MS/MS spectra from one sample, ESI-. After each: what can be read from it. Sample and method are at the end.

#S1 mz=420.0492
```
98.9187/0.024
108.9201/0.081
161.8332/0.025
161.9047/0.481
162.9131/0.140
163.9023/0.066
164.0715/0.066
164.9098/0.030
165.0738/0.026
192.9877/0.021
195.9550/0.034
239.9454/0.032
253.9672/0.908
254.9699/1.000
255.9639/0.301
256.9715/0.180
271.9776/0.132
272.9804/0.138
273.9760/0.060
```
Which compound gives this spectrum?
Reads as inorganic or metal-containing ion. (p = 0.80). Elutes at 1.8 min. Energy setting: 30.

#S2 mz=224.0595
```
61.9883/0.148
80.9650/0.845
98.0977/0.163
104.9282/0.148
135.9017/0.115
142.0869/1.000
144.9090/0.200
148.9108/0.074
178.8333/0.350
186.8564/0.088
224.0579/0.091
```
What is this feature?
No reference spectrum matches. Formula: undetermined. Elutes at 1.4 min. Energy setting: 30.

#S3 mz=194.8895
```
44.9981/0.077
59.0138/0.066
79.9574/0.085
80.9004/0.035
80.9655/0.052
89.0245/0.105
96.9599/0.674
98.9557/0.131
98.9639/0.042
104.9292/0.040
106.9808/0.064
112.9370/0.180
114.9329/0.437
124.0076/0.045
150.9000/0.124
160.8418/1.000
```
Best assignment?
Reads as inorganic or metal-containing ion. (p = 0.80) The spectrum may be mixed. Elutes at 1.4 min. Energy setting: 30.

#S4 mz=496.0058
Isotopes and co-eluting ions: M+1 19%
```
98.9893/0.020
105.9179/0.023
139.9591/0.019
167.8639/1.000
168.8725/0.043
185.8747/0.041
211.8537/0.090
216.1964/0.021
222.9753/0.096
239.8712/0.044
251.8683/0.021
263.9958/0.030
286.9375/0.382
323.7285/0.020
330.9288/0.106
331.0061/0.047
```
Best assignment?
Reads as inorganic or metal-containing ion. (p = 0.80). Elutes at 1.8 min. Energy setting: 30.

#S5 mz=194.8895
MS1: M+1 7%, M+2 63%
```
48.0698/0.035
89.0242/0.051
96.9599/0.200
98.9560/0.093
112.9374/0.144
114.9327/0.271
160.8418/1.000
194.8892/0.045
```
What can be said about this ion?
Reads as inorganic or metal-containing ion. (p = 0.80). Elutes at 2.1 min. Energy setting: 30.

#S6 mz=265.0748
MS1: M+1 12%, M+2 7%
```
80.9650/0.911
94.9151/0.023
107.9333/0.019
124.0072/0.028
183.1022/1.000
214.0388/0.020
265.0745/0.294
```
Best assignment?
Ion formula probably C10H17O6S-. (p = 0.74). Elutes at 3.3 min. Energy setting: 30.
Peak formulas, by exact mass: m/z 265.0745 C10H17O6S- precursor | m/z 183.1022 C10H15O3- (H2O3S lost) | m/z 80.9650 HO3S-

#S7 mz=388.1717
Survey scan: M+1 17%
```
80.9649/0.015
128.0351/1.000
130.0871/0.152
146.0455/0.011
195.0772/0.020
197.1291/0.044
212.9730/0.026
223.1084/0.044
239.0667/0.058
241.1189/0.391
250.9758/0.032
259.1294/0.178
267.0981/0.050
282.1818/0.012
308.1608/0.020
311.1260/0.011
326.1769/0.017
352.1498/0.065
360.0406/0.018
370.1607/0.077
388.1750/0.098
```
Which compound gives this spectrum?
[M-H]- of C16H27N3O8; a weak lead is CC(C)CC(NC(=O)CCC(N)C(=O)O)C(=O)NC(CCC(=O)O)C(=O)O or something close to it. Class: Carboxylic acids and derivatives. (p = 0.52). Elutes at 3.3 min. Energy setting: 30.
Peak formulas, by exact mass: m/z 388.1750 C16H26N3O8- precursor | m/z 370.1607 C16H24N3O7- (H2O lost) | m/z 352.1498 C16H22N3O6- (2 H2O lost) | m/z 267.0981 C12H15N2O5- | m/z 259.1294 C11H19N2O5- | m/z 241.1189 C11H17N2O4- | m/z 239.0667 C10H11N2O5- | m/z 223.1084 C11H15N2O3- | m/z 197.1291 C10H17N2O2- | m/z 130.0871 C6H12NO2- | m/z 128.0351 C5H6NO3-

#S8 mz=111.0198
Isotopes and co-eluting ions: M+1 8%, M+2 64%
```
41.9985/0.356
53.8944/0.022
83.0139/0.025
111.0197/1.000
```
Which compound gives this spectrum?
Ion C4H3N2O2-, likely [M-H]- of C4H4N2O2; structure open. (p = 0.78). Elutes at 3.1 min. Energy setting: 30.
Peak formulas, by exact mass: m/z 111.0197 C4H3N2O2- precursor | m/z 41.9985 CNO- (C3H3NO lost)

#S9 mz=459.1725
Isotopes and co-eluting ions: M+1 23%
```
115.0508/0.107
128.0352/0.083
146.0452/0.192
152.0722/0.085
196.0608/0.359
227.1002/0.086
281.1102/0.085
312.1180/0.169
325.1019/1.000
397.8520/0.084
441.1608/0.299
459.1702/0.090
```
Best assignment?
Ion C18H27N4O10-, likely [M-H]- of C18H28N4O10; structure open. Elutes at 2.9 min. Energy setting: 30.

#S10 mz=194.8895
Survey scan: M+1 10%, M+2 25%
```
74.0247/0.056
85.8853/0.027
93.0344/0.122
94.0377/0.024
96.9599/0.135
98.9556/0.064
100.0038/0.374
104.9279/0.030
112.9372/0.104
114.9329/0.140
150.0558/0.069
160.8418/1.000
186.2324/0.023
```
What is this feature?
Reads as inorganic or metal-containing ion. (p = 0.80). Elutes at 2.7 min. Energy setting: 30.

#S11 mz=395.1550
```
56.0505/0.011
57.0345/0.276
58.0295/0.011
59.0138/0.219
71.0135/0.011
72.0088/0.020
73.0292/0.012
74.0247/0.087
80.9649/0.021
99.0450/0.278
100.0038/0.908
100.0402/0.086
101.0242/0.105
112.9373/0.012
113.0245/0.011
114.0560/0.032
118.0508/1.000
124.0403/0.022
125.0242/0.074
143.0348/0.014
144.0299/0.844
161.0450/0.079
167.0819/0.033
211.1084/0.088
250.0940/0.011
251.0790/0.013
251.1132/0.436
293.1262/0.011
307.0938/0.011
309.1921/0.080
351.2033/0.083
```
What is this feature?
Ion formula probably C16H27O11-. Much of the strong signal is not assigned to this ion. The spectrum may be mixed. Elutes at 3.2 min. Energy setting: 30.

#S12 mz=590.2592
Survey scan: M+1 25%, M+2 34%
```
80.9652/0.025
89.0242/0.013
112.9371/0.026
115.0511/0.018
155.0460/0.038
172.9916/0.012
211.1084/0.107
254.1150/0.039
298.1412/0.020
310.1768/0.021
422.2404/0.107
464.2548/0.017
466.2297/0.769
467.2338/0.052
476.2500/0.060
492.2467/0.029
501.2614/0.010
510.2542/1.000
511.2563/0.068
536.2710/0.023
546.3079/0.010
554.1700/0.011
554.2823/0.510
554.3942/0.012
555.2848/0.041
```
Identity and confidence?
Ion C25H41ClN5O9-, likely [M+Cl]- of C25H41N5O9; structure open. Another ion of the same compound would help confirm this. (p = 0.90). Elutes at 3.3 min. Energy setting: 30.
Peak formulas, by exact mass: m/z 554.2823 C25H40N5O9- (HCl lost) | m/z 476.2500 C23H34N5O6- | m/z 466.2297 C21H32N5O7- | m/z 422.2404 C20H32N5O5- | m/z 211.1084 C10H15N2O3-

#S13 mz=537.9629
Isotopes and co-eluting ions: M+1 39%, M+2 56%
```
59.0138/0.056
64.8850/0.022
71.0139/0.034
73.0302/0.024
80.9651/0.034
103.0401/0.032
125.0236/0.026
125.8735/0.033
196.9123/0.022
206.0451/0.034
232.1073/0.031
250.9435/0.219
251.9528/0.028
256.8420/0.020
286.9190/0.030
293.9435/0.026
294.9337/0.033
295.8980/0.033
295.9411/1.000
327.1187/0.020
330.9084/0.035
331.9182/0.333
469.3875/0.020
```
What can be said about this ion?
Reads as inorganic or metal-containing ion. (p = 0.80). Elutes at 3.4 min. Energy setting: 30.

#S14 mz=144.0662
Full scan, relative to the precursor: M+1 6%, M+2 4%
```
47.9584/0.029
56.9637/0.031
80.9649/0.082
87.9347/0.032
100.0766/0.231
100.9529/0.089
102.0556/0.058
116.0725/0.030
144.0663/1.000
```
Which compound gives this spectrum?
Ion C6H10NO3-, likely [M-H]- of C6H11NO3; structure open. Elutes at 3.0 min. Energy setting: 30.

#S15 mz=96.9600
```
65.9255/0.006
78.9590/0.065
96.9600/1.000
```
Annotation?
Ion formula probably HO4S-. Possibly formed in the source. Elutes at 3.0 min. Energy setting: 30.

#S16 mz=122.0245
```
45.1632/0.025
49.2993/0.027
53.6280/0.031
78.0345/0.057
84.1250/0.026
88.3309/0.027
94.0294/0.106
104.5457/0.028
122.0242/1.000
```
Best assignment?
Ion C6H4NO2-, likely [M-H]- of C6H5NO2; structure open. Elutes at 1.9 min. Energy setting: 30.

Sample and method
Organism: Mus musculus
Mass spectrometer: Thermo Orbitrap Exploris 120
Study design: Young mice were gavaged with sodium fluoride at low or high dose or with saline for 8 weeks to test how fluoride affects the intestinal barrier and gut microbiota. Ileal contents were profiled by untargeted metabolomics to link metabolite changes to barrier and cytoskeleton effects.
Material: ileal contents
Strain: C57BL/6J
Dose: 0 mg/kg
Extract: 80% methanol-water
Time: 8 weeks
Treatment: saline control (gavage)
Dataset: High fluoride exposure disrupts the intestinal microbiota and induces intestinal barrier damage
